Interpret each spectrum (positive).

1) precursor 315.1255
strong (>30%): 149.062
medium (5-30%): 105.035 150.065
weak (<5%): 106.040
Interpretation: Tentatively Diethylene glycol dibenzoate, O=C(OCCOCCOC(=O)c1ccccc1)c1ccccc1 or a related isomer (C18H18O5, [M+H]+). This scan alone may not settle the call. tR 4.2 min.
Structure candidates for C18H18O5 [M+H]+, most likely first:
  Diethylene glycol dibenzoate, O=C(OCCOCCOC(=O)c1ccccc1)c1ccccc1 35%
  not listed 65%
Assigned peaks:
  149.062 = C9H9O2+
  105.035 = C7H5O+

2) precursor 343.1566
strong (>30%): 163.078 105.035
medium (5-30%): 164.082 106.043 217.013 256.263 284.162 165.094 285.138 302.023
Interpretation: Tentatively Di(propylene glycol) dibenzoate, CC(COCC(C)OC(=O)c1ccccc1)OC(=O)c1ccccc1 or a related isomer (C20H22O5, [M+H]+). This scan alone may not settle the call. tR 4.3 min.
Structure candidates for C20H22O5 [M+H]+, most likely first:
  Di(propylene glycol) dibenzoate, CC(COCC(C)OC(=O)c1ccccc1)OC(=O)c1ccccc1 39%
  2-(2-benzoyloxypropoxy)propyl benzoate, CC(COC(=O)c1ccccc1)OCC(C)OC(=O)c1ccccc1 5%
  3-(3-benzoyloxypropoxy)propyl benzoate, O=C(OCCCOCCCOC(=O)c1ccccc1)c1ccccc1 5%
  not listed 51%
Assigned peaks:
  165.094 = C10H13O2+
  163.078 = C10H11O2+
  105.035 = C7H5O+

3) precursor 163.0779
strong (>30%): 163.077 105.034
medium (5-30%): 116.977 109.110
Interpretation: Ion formula probably C10H11O2+. This scan alone may not settle the call. tR 4.3 min.

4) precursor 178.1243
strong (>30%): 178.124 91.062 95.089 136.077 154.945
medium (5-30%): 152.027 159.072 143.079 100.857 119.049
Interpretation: Ion formula probably C11H16NO+. The call may need more than this one scan. Much of the strong signal is not assigned to this ion. tR 4.3 min.

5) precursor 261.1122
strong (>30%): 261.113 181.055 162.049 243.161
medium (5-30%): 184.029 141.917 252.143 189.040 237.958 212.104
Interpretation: Ion formula probably C13H18NaO4+. This ion alone may not settle the call. Much of the strong signal is not assigned to this ion. tR 4.4 min.

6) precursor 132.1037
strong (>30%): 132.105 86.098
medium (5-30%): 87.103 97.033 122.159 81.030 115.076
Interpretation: Losses from the precursor: CH2O2 to 86.098. Low-mass fragments fit 86.098 C5H12N+. Ranked ion formulas (unconfirmed): C6H14NO2+ (score 0.43, explains 64%). tR 4.4 min.

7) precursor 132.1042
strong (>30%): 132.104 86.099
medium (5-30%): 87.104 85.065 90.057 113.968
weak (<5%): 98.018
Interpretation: Ion formula probably C6H14NO2+. This scan alone may not settle the call. tR 4.4 min.
Structure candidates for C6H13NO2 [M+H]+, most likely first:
  2-(propylamino)propanoic acid, CCCNC(C)C(=O)O 6%
  Leucine, CC(C)CC(N)C(=O)O 6%
  not listed 88%
Assigned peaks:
  132.104 = precursor
  90.057 = C3H8NO2+
  86.099 = C5H12N+
  85.065 = C5H9O+

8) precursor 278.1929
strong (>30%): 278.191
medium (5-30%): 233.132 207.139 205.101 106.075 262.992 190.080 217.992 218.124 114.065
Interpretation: Ion formula probably C20H24N+. Much of the strong signal is not assigned to this ion. tR 4.4 min.

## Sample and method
Organism: Homo sapiens
MS platform: maXis
Preparation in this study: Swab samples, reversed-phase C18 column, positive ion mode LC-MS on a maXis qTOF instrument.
Study design: Skin and body-site metabolomes of human volunteers (surfers) sampled at several body sites. Each volunteer was swabbed at up to nine body sites, allowing comparison of metabolite profiles between body sites.
Material: swab, eye
Method: C18 column, positive mode, maXis
Study: Surferbiome Morocco
MassIVE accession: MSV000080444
